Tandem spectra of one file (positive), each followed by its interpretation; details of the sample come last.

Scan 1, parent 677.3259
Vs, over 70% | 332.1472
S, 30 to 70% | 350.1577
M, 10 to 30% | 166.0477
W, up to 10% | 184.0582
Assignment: C32H50N2NaO12+; most likely C16H25NO6 as [2M+Na]+. No structure assigned. Likely class: Carboxylic acids and derivatives. Another ion of the same compound would help confirm this. Eluted at 4.1 min.
Peak formulas, by exact mass: m/z 166.0477 C6H9NNaO3+ | m/z 184.0582 C6H11NNaO4+ | m/z 332.1472 C16H23NNaO5+ | m/z 350.1577 C16H25NNaO6+

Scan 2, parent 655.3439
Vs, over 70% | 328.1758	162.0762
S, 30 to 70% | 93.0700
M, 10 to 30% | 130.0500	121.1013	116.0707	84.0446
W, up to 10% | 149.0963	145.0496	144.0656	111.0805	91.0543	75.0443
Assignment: C32H51N2O12+; most likely C16H25NO6 as [2M+H]+. No structure assigned. Another ion of the same compound would help confirm this. Eluted at 4.1 min.
Peak formulas, by exact mass: m/z 75.0443 C3H7O2+ | m/z 84.0446 C4H6NO+ | m/z 93.0700 C7H9+ | m/z 111.0805 C7H11O+ | m/z 116.0707 C5H10NO2+ | m/z 130.0500 C5H8NO3+ | m/z 144.0656 C6H10NO3+ | m/z 145.0496 C6H9O4+ | m/z 162.0762 C6H12NO4+ | m/z 328.1758 C16H26NO6+

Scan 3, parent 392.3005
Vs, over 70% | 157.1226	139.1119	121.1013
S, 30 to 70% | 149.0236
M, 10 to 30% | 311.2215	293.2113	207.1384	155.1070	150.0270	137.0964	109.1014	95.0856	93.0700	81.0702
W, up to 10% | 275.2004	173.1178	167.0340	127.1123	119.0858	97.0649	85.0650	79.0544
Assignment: Ranked ion formulas (unconfirmed): C20H42NO6+ (94% of fragment height). If right, neutral C20H38O6, [M+NH4]+. If C20H42NO6+: fragment formulas: 311.2215 C18H31O4+, 293.2113 C18H29O3+, 275.2004 C18H27O2+, 207.1384 C13H19O2+, 173.1178 C9H17O3+, 157.1226 C9H17O2+, 155.1070 C9H15O2+, 139.1119 C9H15O+, 127.1123 C8H15O+, 119.0858 C9H11+, 109.1014 C8H13+, 97.0649 C6H9O+, 95.0856 C7H11+, 93.0700 C7H9+, 85.0650 C5H9O+, 81.0702 C6H9+, 79.0544 C6H7+. Eluted at 4.2 min.

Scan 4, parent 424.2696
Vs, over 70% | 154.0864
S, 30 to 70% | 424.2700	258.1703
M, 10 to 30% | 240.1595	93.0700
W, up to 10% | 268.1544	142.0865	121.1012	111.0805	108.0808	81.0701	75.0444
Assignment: Ion formula probably C23H38NO6+. Eluted at 4.2 min.
Peak formulas, by exact mass: m/z 93.0700 C7H9+ | m/z 108.0808 C7H10N+ | m/z 142.0865 C7H12NO2+ | m/z 154.0864 C8H12NO2+ | m/z 240.1595 C13H22NO3+ | m/z 258.1703 C13H24NO4+ | m/z 424.2700 C23H38NO6+ (precursor)

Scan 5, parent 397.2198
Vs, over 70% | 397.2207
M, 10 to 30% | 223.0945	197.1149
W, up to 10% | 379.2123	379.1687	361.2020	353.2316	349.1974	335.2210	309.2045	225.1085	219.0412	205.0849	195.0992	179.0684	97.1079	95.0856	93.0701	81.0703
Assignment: Ion formula probably C19H34NaO7+. Eluted at 4.2 min.
Peak formulas, by exact mass: m/z 179.0684 C8H12NaO3+ | m/z 195.0992 C9H16NaO3+ | m/z 197.1149 C9H18NaO3+ | m/z 223.0945 C10H16NaO4+ | m/z 309.2045 C16H30NaO4+ loss of C3H4O3 | m/z 397.2207 C19H34NaO7+ (precursor)

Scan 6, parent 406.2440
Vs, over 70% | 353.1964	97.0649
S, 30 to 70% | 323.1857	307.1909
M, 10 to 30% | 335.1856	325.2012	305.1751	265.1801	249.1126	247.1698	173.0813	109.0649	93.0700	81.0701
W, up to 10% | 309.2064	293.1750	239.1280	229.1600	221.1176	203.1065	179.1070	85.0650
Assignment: Ion formula probably C19H36NO8+. Eluted at 4.2 min.
Peak formulas, by exact mass: m/z 81.0701 C6H9+ | m/z 85.0650 C5H9O+ | m/z 93.0700 C7H9+ | m/z 97.0649 C6H9O+ | m/z 109.0649 C7H9O+ | m/z 173.0813 C8H13O4+ | m/z 179.1070 C11H15O2+ | m/z 203.1065 C13H15O2+ | m/z 221.1176 C13H17O3+ | m/z 247.1698 C16H23O2+ | m/z 265.1801 C16H25O3+ | m/z 293.1750 C17H25O4+ | m/z 305.1751 C18H25O4+ | m/z 307.1909 C18H27O4+ loss of CH9NO4 | m/z 309.2064 C18H29O4+ loss of CH7NO4 | m/z 323.1857 C18H27O5+ loss of CH9NO3 | m/z 325.2012 C18H29O5+ loss of CH7NO3 | m/z 335.1856 C19H27O5+ loss of H9NO3 | m/z 353.1964 C19H29O6+ loss of 2 H2O + NH3

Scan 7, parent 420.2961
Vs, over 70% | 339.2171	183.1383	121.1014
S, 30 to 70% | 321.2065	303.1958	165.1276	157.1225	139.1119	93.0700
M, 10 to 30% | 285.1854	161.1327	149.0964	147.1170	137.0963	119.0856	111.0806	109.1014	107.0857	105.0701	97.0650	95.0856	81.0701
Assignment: Ranked ion formulas (unconfirmed): C21H42NO7+ (97% of fragment height). If right, neutral C21H38O7, [M+NH4]+. If C21H42NO7+: main product ions: 339.2171 C19H31O5+, 321.2065 C19H29O4+, 303.1958 C19H27O3+, 183.1383 C11H19O2+, 165.1276 C11H17O+, 161.1327 C12H17+, 157.1225 C9H17O2+, 149.0964 C10H13O+, 147.1170 C11H15+, 139.1119 C9H15O+, 119.0856 C9H11+, 111.0806 C7H11O+, 109.1014 C8H13+, 107.0857 C8H11+, 105.0701 C8H9+, 97.0650 C6H9O+, 95.0856 C7H11+, 93.0700 C7H9+, 81.0701 C6H9+. Eluted at 4.2 min.

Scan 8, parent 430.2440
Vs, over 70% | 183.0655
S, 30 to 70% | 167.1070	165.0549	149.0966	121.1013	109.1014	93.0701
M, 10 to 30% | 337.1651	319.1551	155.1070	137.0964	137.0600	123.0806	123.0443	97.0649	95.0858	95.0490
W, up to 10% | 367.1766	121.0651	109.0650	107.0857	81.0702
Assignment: Ion formula probably C21H36NO8+. Eluted at 4.3 min.
Peak formulas, by exact mass: m/z 81.0702 C6H9+ | m/z 93.0701 C7H9+ | m/z 95.0490 C6H7O+ | m/z 95.0858 C7H11+ | m/z 97.0649 C6H9O+ | m/z 107.0857 C8H11+ | m/z 109.0650 C7H9O+ | m/z 109.1014 C8H13+ | m/z 121.0651 C8H9O+ | m/z 123.0443 C7H7O2+ | m/z 123.0806 C8H11O+ | m/z 137.0600 C8H9O2+ | m/z 149.0966 C10H13O+ | m/z 155.1070 C9H15O2+ | m/z 165.0549 C9H9O3+ | m/z 167.1070 C10H15O2+ | m/z 183.0655 C9H11O4+ | m/z 319.1551 C18H23O5+ | m/z 337.1651 C18H25O6+ loss of C3H11NO2 | m/z 367.1766 C19H27O7+ loss of C2H9NO

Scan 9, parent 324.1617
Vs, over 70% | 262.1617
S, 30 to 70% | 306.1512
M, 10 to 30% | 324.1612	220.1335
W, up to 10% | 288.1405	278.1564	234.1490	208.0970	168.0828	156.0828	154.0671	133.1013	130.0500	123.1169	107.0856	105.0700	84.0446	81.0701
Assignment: Precursor loses H2O to 306.1512. Fragments with one fitting formula: 107.0856 C8H11+, 84.0446 C4H6NO+. Eluted at 4.4 min.

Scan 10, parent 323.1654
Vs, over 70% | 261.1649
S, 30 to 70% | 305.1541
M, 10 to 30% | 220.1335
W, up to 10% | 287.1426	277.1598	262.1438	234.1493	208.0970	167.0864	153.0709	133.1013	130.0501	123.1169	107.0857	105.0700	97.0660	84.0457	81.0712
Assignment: Precursor loses H2O to 305.1541. Fragments with one fitting formula: 107.0857 C8H11+. Eluted at 4.4 min.

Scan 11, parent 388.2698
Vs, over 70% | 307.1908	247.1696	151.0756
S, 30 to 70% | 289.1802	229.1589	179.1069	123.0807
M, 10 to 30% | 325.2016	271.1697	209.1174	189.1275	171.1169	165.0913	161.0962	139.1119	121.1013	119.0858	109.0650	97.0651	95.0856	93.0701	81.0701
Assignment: Ion formula probably C20H38NO6+. Eluted at 4.4 min.
Peak formulas, by exact mass: m/z 81.0701 C6H9+ | m/z 93.0701 C7H9+ | m/z 95.0856 C7H11+ | m/z 97.0651 C6H9O+ | m/z 109.0650 C7H9O+ | m/z 119.0858 C9H11+ | m/z 123.0807 C8H11O+ | m/z 139.1119 C9H15O+ | m/z 151.0756 C9H11O2+ | m/z 161.0962 C11H13O+ | m/z 165.0913 C10H13O2+ | m/z 171.1169 C13H15+ | m/z 179.1069 C11H15O2+ | m/z 189.1275 C13H17O+ | m/z 209.1174 C12H17O3+ | m/z 271.1697 C18H23O2+ | m/z 289.1802 C18H25O3+ loss of C2H13NO3 | m/z 307.1908 C18H27O4+ loss of C2H11NO2 | m/z 325.2016 C18H29O5+ loss of C2H9NO

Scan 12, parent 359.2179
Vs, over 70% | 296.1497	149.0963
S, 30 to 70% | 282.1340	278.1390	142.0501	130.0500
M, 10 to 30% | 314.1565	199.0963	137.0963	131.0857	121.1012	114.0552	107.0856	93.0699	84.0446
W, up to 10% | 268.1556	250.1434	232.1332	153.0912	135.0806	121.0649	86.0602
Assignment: C17H31N2O6+; most likely C17H30N2O6 as [M+H]+. No structure assigned. Likely class: Carboxylic acids and derivatives. Eluted at 4.4 min.
Peak formulas, by exact mass: m/z 84.0446 C4H6NO+ | m/z 86.0602 C4H8NO+ | m/z 93.0699 C7H9+ | m/z 107.0856 C8H11+ | m/z 114.0552 C5H8NO2+ | m/z 121.0649 C8H9O+ | m/z 130.0500 C5H8NO3+ | m/z 131.0857 C10H11+ | m/z 135.0806 C9H11O+ | m/z 142.0501 C6H8NO3+ | m/z 149.0963 C10H13O+ | m/z 153.0912 C9H13O2+ | m/z 199.0963 C10H15O4+ | m/z 232.1332 C14H18NO2+ | m/z 250.1434 C14H20NO3+ | m/z 268.1556 C14H22NO4+ loss of C3H9NO2 | m/z 278.1390 C15H20NO4+ loss of C2H11NO2 | m/z 282.1340 C14H20NO5+ loss of C3H11NO | m/z 296.1497 C15H22NO5+ loss of C2H9NO

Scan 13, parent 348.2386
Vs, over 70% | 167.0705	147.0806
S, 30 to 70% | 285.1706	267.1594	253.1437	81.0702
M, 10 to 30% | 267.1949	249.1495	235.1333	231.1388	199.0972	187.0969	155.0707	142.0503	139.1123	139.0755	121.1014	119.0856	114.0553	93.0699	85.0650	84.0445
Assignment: Ion formula probably C17H34NO6+. Eluted at 4.4 min.
Peak formulas, by exact mass: m/z 81.0702 C6H9+ | m/z 84.0445 C4H6NO+ | m/z 85.0650 C5H9O+ | m/z 93.0699 C7H9+ | m/z 114.0553 C5H8NO2+ | m/z 119.0856 C9H11+ | m/z 139.0755 C8H11O2+ | m/z 139.1123 C9H15O+ | m/z 142.0503 C6H8NO3+ | m/z 147.0806 C10H11O+ | m/z 155.0707 C8H11O3+ | m/z 167.0705 C9H11O3+ | m/z 187.0969 C9H15O4+ | m/z 231.1388 C15H19O2+ | m/z 235.1333 C14H19O3+ | m/z 249.1495 C15H21O3+ loss of C2H13NO3 | m/z 253.1437 C14H21O4+ loss of C3H13NO2 | m/z 267.1594 C15H23O4+ loss of C2H11NO2 | m/z 267.1949 C16H27O3+ loss of CH7NO3 | m/z 285.1706 C15H25O5+ loss of C2H9NO

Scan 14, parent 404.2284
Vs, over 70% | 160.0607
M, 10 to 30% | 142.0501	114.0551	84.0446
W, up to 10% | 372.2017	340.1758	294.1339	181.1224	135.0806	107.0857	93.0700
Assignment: Fragments with one fitting formula: 160.0607 C6H10NO4+, 142.0501 C6H8NO3+, 114.0551 C5H8NO2+, 84.0446 C4H6NO+. Eluted at 4.4 min.

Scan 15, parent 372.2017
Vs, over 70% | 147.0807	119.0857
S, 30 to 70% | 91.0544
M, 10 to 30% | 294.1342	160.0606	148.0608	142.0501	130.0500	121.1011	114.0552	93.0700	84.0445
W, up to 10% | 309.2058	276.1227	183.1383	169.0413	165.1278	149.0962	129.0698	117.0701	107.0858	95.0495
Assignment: Ion formula probably C18H30NO7+. Eluted at 4.4 min.
Peak formulas, by exact mass: m/z 84.0445 C4H6NO+ | m/z 91.0544 C7H7+ | m/z 93.0700 C7H9+ | m/z 95.0495 C6H7O+ | m/z 107.0858 C8H11+ | m/z 114.0552 C5H8NO2+ | m/z 117.0701 C9H9+ | m/z 119.0857 C9H11+ | m/z 129.0698 C10H9+ | m/z 130.0500 C5H8NO3+ | m/z 142.0501 C6H8NO3+ | m/z 147.0807 C10H11O+ | m/z 148.0608 C5H10NO4+ | m/z 149.0962 C10H13O+ | m/z 160.0606 C6H10NO4+ | m/z 165.1278 C11H17O+ | m/z 183.1383 C11H19O2+ | m/z 276.1227 C15H18NO4+ loss of C3H12O3 | m/z 294.1342 C15H20NO5+ loss of C3H10O2

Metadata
MS platform: Q Exactive
Study design: Cultures of the diatom Pseudo-nitzschia cuspidata treated with jasmonic acid were analysed by LC-MS on a Q Exactive, alongside domoic acid and related standards, blanks and QC runs.
Run type: standard
Material: 7'-COOH-L-NGG
Method: Q Exactive
Study: 220420 PcuspJA EnvMetabOrbi
Tags: Ocean
